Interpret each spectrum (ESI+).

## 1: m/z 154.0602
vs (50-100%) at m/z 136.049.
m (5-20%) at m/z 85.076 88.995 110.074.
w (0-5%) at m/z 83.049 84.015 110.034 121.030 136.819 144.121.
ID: Likely formula C6H7N3O2 ([M+H]+, ion C6H8N3O2+). This scan alone may not settle the call. (p = 0.84). Observed at 20 s.
Assigned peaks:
m/z 83.049 C5H7O+
m/z 110.034 C4H4N3O+
m/z 136.049 C6H6N3O+

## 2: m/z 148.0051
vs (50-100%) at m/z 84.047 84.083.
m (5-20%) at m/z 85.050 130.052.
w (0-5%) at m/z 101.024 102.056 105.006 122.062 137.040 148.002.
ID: Tentative composition C4H6NO3S+. This scan alone may not settle the call. Some main peaks are unassigned, so the spectrum may be mixed. Observed at 21 s.

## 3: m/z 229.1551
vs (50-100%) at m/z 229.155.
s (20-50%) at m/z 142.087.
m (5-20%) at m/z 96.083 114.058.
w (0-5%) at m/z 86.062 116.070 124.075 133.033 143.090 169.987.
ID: Tentative composition C11H21N2O3+. This spectrum alone may not be enough to confirm it. (p = 0.59). Observed at 21 s.
Possible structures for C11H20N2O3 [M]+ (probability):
Tmap, CC(C(=O)N1CCCC1C(=O)[O-])[N+](C)(C)C (0.36)
other (0.64)
Assigned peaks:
m/z 116.070 C5H10NO2+
m/z 124.075 C7H10NO+
m/z 142.087 C7H12NO2+
m/z 229.155 precursor

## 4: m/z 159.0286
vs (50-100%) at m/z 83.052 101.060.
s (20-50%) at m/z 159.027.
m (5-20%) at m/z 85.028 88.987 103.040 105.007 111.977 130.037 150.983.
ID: Tentative composition C6H7O5+. This spectrum alone may not be enough to confirm it. Some main peaks are unassigned, so the spectrum may be mixed. Observed at 22 s.

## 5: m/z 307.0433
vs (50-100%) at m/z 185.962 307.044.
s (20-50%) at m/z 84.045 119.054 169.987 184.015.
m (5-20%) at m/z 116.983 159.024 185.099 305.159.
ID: Small ions: 84.045 C4H6NO+. Often a marker: 84.045 (glutamate or glutamine fragment); isomers are possible. No formula scored well. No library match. Observed at 22 s.

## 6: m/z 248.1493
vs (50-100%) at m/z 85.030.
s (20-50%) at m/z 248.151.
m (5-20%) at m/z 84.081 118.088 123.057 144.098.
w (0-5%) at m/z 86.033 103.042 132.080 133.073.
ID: Tentative composition C11H22NO5+. This scan alone may not settle the call. Some main peaks are unassigned, so the spectrum may be mixed. Observed at 23 s.

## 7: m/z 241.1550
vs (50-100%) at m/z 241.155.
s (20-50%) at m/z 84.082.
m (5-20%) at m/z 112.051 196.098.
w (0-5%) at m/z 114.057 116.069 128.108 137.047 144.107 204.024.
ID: Likely formula C12H20N2O3 ([M+H]+, ion C12H21N2O3+). This scan alone may not settle the call. (p = 0.73). Observed at 23 s.
Assigned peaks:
m/z 84.082 C5H10N+
m/z 116.069 C5H10NO2+
m/z 128.108 C7H14NO+
m/z 196.098 C10H14NO3+
m/z 241.155 precursor

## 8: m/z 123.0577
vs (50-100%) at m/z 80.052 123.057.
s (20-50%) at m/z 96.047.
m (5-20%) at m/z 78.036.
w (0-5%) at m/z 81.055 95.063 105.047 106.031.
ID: Tentative composition C4H12O2P+. May be an in-source fragment. Some main peaks are unassigned, so the spectrum may be mixed. Observed at 25 s.

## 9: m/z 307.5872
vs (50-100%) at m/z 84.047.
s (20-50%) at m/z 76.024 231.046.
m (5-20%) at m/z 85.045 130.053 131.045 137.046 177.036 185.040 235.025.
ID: No formula scored well. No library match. Observed at 30 s.

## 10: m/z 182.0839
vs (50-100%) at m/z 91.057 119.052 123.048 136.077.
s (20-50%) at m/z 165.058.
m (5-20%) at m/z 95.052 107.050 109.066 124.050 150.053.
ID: Neutral losses: NH3 to 165.058, CH2O2 to 136.077. No formula scored well. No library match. Observed at 32 s.

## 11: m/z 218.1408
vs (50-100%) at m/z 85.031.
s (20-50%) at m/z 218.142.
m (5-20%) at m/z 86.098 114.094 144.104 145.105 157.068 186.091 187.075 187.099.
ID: Tentative composition C10H20NO4+. Some main peaks are unassigned, so the spectrum may be mixed. Observed at 32 s.

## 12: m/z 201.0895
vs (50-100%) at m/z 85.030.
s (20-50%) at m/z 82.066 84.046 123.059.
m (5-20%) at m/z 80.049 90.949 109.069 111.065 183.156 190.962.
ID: Small ions: 111.065 C4H7N4+, 84.046 C4H6NO+, 82.066 C5H8N+. Often a marker: 84.046 (glutamate or glutamine fragment); isomers are possible. No formula scored well. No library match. Observed at 33 s.

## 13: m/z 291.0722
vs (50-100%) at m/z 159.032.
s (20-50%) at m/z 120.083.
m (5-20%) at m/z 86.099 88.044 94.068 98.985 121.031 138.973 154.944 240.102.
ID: Tentative composition C10H12N4NaO5+. This scan alone may not settle the call. Some main peaks are unassigned, so the spectrum may be mixed. Observed at 35 s.

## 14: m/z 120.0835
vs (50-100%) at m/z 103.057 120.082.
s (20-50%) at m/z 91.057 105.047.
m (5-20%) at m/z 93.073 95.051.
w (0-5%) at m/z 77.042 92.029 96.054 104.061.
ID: Neutral losses: NH3 to 103.057. No formula scored well. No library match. Observed at 38 s.

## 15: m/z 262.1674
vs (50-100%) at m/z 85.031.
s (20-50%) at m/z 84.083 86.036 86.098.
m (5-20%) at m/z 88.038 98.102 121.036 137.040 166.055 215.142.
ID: Tentative composition C12H24NO5+. This scan alone may not settle the call. Some main peaks are unassigned, so the spectrum may be mixed. Observed at 39 s.

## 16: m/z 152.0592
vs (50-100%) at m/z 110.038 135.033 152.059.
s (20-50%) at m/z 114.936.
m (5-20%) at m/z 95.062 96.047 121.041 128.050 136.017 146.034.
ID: Neutral losses: NH3 to 135.033. Small ions: 95.062 C5H7N2+. No formula scored well. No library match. Observed at 42 s.

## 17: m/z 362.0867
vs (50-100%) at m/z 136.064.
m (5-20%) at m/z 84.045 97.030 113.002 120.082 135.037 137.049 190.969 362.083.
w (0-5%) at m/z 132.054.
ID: Tentatively Nc1ncnc2c1ncn2C1OC(CO)C(OCP(=O)(O)O)C1O or a related isomer (C11H16N5O7P, [M+H]+). (p = 0.50). Observed at 46 s.
Possible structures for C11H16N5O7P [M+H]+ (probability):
COP(=O)(O)OCC1OC(n2cnc3c(N)ncnc32)C(O)C1O (0.09)
2'-O-methyladenosine 5'-monophosphate, COC1C(O)C(COP(=O)(O)O)OC1n1cnc2c(N)ncnc21 (0.07)
COP(=O)(O)OC1C(CO)OC(n2cnc3c(N)ncnc32)C1O (0.06)
Nc1ncnc2c1ncn2C1OC(CO)C(OCP(=O)(O)O)C1O (0.06)
COCC1OC(n2cnc3c(N)ncnc32)C(O)C1OP(=O)(O)O (0.05)
other (0.67)
Assigned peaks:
m/z 84.045 C4H6NO+
m/z 97.030 C5H5O2+
m/z 120.082 C8H10N+
m/z 362.083 precursor

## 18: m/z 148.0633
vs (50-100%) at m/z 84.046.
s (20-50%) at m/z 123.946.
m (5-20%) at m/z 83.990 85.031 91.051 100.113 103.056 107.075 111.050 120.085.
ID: Neutral losses: CH2O2 + H2O to 84.046. No formula scored well. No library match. Observed at 48 s.

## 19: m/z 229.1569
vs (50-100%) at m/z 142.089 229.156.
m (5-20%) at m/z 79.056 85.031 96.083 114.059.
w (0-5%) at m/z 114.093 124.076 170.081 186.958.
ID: Tentative composition C11H21N2O3+. This scan alone may not settle the call. Some main peaks are unassigned, so the spectrum may be mixed. Observed at 55 s.

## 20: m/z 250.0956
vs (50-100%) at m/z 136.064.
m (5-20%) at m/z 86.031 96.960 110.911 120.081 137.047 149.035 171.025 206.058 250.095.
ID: Composition C10H12N5O3+; not identified further. This scan alone may not settle the call. (p = 0.93). Observed at 56 s.
Possible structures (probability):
Adenosine, Nc1ncnc2c1ncn2C1OC(CO)C(O)C1O as [M+H-H2O]+ (0.21)
3-(6-aminopurin-9-yl)-2-oxabicyclo[3.1.0]hexane-4,6-diol, Nc1ncnc2c1ncn2C1OC2C(O)C2C1O as [M+H]+ (0.03)
other (0.76)
Assigned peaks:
m/z 120.081 C8H10N+
m/z 137.047 C5H5N4O+
m/z 149.035 C7H5N2O2+
m/z 206.058 C9H8N3O3+
m/z 250.095 precursor

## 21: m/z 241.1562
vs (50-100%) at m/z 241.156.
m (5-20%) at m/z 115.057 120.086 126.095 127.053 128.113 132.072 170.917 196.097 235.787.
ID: Tentative composition C12H21N2O3+. This scan alone may not settle the call. Observed at 58 s.

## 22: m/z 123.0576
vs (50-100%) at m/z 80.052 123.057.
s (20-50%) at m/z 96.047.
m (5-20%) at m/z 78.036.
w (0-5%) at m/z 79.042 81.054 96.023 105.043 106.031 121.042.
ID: Neutral losses: HCN to 96.047, HNCO to 80.052, CH3NO to 78.036. No formula scored well. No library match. Observed at 61 s.

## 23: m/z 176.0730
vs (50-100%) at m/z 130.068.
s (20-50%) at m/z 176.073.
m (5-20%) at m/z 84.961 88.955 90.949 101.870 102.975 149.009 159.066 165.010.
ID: Neutral losses: CH2O2 to 130.068. Ranked ion formulas (unconfirmed): C7H14NO2S+ 0.17. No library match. Observed at 71 s.

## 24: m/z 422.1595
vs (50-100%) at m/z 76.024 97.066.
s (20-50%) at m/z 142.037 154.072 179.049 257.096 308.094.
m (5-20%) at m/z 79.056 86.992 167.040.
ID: Tentative composition C16H28N3O8S+. (p = 0.56). Observed at 73 s.
Assigned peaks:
m/z 97.066 C6H9O+
m/z 154.072 C4H12NO5+

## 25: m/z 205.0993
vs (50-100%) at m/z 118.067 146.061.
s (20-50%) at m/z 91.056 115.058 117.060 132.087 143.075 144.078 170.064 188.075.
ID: Composition C11H13N2O2+; not identified further. This scan alone may not settle the call. Some main peaks are unassigned, so the spectrum may be mixed. Observed at 80 s.

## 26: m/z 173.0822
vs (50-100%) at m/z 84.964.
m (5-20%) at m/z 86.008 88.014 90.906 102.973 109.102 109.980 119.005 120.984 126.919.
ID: Reads as inorganic or metal-containing ion. This scan alone may not settle the call. (p = 0.73). Observed at 88 s.

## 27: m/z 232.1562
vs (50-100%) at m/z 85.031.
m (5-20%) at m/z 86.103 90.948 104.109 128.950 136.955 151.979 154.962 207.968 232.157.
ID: Composition C11H22NO4+; not identified further. This scan alone may not settle the call. Some main peaks are unassigned, so the spectrum may be mixed. Observed at 100 s.

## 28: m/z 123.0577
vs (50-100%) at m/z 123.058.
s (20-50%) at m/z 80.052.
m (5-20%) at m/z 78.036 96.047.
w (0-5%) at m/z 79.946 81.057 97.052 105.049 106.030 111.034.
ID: Neutral losses: HCN to 96.047, HNCO to 80.052, CH3NO to 78.036. No formula scored well. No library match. Observed at 101 s.

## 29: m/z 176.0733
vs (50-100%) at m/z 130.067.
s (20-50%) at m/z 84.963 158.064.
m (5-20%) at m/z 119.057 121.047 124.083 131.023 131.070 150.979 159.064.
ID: Tentative composition C7H14NO2S+. Observed at 102 s.

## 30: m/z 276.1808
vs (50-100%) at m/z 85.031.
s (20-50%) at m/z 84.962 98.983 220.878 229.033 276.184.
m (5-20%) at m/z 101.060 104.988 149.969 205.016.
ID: Tentative composition C13H26NO5+. This scan alone may not settle the call. Some main peaks are unassigned, so the spectrum may be mixed. Observed at 102 s.

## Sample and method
Sample origin: Mus musculus
Acquired on: maXis
Preparation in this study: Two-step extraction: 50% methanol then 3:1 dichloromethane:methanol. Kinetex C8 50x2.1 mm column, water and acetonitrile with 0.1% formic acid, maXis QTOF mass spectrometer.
Sample metadata: material: heart tissue; health: acute Trypanosoma cruzi infection (Chagas disease)
Data set: Heart sections from Trypanosoma cruzi-infected mice
Tags: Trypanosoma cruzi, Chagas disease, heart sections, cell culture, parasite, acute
